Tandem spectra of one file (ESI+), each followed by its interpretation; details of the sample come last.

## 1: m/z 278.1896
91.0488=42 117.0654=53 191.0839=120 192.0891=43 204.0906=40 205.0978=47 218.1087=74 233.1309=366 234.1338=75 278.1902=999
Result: Ion formula C20H24N+; adduct and structure open. Likely class: Dibenzocycloheptenes. A better scan would help confirm this. Eluted at 3.4 min.
Peak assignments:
- 191.0839 = C15H11+ (loss of C5H13N)
- 233.1309 = C18H17+ (loss of C2H7N)
- 278.1902 = C20H24N+ precursor

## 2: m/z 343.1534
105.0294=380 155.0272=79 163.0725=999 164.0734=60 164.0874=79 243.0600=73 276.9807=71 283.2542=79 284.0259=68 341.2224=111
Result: Tentatively Di(propylene glycol) dibenzoate, CC(COCC(C)OC(=O)c1ccccc1)OC(=O)c1ccccc1 (C20H22O5, [M+H]+). Much of the strong signal is not assigned to this ion. Eluted at 3.6 min.

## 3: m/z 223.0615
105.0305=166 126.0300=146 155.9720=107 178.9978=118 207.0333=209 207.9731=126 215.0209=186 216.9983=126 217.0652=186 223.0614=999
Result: Reads as siloxane background ion. A better scan would help confirm this. Eluted at 3.6 min.

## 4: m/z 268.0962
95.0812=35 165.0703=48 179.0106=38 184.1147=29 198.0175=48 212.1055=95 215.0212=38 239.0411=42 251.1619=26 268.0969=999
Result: Ion formula probably C16H14NO3+. Eluted at 3.7 min.
Peak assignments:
- 165.0703 = C13H9+ (loss of C3H5NO3)
- 212.1055 = C14H14NO+ (loss of C2O2)
- 268.0969 = C16H14NO3+ precursor
Candidates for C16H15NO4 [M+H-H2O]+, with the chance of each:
- Coumarin 343, O=C(O)c1cc2cc3c4c(c2oc1=O)CCCN4CCC3: 0.30
- none of these: 0.70

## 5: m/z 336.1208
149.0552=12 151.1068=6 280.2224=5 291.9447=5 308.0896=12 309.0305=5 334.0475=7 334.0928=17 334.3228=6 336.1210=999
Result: Ion formula C18H19NNaO4+; adduct and structure open. This ion alone may not settle the call. Eluted at 3.9 min.

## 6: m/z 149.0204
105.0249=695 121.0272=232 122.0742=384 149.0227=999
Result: Ion formula probably C6H6NaO3+. A better scan would help confirm this. Eluted at 4.7 min.

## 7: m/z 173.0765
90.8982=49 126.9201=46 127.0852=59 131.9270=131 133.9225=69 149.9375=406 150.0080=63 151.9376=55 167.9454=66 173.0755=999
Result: Reads as inorganic or metal-containing ion. A better scan would help confirm this. Eluted at 4.7 min.

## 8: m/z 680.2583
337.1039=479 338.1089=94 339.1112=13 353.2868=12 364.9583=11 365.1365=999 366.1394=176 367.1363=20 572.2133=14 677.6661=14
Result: Tentative formulas, best first: C32H42NO15+ (score 0.13, explains 89%). Eluted at 5.6 min.

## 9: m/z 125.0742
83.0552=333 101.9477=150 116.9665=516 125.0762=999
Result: Reads as inorganic or metal-containing ion. A better scan would help confirm this. Eluted at 5.6 min.

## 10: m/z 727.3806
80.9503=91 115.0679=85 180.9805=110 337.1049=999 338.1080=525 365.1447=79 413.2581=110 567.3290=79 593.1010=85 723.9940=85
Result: No confident match or formula. Eluted at 5.9 min.

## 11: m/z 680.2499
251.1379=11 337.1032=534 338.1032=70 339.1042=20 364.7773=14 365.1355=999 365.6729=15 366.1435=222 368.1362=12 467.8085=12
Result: Tentative formulas, best first: C39H38NO10+ (score 0.14, explains 84%); C30H43NNaO15+ (score 0.14, explains 84%). Eluted at 6.2 min.

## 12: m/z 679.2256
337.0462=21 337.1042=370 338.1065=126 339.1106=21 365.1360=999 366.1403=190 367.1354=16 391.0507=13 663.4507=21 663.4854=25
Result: Tentative formulas, best first: C32H39O16+ (score 0.41, explains 81%). Eluted at 6.5 min.

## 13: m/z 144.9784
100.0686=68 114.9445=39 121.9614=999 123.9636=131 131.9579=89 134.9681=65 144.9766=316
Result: Reads as inorganic or metal-containing ion. A better scan would help confirm this. Eluted at 6.7 min.

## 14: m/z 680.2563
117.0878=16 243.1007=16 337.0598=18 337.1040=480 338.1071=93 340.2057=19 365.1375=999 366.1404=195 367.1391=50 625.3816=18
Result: Tentative formulas, best first: C32H42NO15+ (score 0.25, explains 89%). Eluted at 7.0 min.

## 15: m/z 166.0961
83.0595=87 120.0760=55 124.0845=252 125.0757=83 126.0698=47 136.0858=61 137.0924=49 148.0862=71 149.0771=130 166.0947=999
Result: Precursor loses H2O to 148.0862, CH2O to 136.0858, C2H2O to 124.0845. Eluted at 7.5 min.

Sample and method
Source: Homo sapiens
Mass spectrometer: maXis
Run type: standard
Study: DrugMetabolism
Accession: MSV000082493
